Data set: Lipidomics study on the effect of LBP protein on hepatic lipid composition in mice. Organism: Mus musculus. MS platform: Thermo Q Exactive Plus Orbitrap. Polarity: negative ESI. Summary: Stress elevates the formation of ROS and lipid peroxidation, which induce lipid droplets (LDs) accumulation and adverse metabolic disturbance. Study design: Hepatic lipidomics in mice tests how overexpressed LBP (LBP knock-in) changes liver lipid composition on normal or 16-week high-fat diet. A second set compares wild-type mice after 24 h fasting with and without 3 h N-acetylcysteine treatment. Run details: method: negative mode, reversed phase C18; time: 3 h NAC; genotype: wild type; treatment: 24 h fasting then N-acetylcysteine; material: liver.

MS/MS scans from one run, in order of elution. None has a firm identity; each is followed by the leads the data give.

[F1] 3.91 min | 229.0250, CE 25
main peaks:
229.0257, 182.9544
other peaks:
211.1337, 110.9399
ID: Likely inorganic or metal-containing ion. A better scan would help confirm this. The spectrum may be mixed.

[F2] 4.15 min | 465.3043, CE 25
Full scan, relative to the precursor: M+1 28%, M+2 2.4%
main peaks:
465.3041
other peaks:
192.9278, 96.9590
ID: Tentative composition C27H45O4S-. A better scan would help confirm this.

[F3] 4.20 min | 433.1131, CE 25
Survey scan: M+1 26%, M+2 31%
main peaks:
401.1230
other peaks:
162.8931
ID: Formula candidates: C15H22N4O9P- 0.10; C21H21O10- 0.08.

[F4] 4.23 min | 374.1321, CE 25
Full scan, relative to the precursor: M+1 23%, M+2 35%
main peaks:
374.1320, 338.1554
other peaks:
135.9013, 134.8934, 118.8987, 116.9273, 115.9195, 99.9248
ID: Precursor loses HCl to 338.1554. Formula candidates: C24H21ClNO- 0.10.

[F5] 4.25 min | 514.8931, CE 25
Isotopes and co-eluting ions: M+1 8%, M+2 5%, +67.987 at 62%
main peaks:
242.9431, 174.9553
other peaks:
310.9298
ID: Likely inorganic or metal-containing ion.

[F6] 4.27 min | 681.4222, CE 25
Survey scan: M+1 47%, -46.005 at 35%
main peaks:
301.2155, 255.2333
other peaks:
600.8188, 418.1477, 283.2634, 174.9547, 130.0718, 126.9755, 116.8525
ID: Tentative composition C37H61O11-.
Fragment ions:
- 255.2333: C16H31O2-
- 283.2634: C18H35O2-
- 418.1477: C18H26O11-•

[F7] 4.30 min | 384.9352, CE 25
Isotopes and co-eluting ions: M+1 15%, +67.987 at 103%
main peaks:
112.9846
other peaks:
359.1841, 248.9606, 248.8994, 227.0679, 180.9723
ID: Probably not a sample metabolite as such: salt cluster ion, C6O6F9Na2-.

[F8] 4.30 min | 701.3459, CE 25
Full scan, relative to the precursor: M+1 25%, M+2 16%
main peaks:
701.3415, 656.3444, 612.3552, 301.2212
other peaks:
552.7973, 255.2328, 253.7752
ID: No annotation.

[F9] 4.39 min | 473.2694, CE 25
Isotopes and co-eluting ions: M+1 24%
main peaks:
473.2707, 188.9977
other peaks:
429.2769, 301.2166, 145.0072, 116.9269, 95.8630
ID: Formula candidates: C23H41N2O6S- 0.45.

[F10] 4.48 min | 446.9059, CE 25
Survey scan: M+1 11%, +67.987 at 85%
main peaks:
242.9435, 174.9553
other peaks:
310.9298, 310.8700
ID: Likely inorganic or metal-containing ion.

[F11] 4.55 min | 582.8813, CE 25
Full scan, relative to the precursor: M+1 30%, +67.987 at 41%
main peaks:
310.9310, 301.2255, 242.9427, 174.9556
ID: Likely inorganic or metal-containing ion.

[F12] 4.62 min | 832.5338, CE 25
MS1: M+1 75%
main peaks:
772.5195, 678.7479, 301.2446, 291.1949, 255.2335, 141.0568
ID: Tentative composition C43H79NO12P-. A better scan would help confirm this.

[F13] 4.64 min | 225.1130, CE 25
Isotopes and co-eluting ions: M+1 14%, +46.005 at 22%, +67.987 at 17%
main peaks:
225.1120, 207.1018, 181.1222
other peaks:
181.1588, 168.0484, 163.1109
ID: Tentative composition C12H17O4-. The call may need more than this one scan.

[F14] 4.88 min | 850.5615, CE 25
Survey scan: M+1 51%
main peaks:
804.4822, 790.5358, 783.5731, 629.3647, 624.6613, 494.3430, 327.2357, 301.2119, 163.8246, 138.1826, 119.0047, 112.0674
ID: Tentative composition C47H81NO10P-.

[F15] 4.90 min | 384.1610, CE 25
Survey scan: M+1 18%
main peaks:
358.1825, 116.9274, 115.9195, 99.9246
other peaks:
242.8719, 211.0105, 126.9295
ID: Probably not a sample metabolite as such: iron adduct ion, FeC18H32O5-.
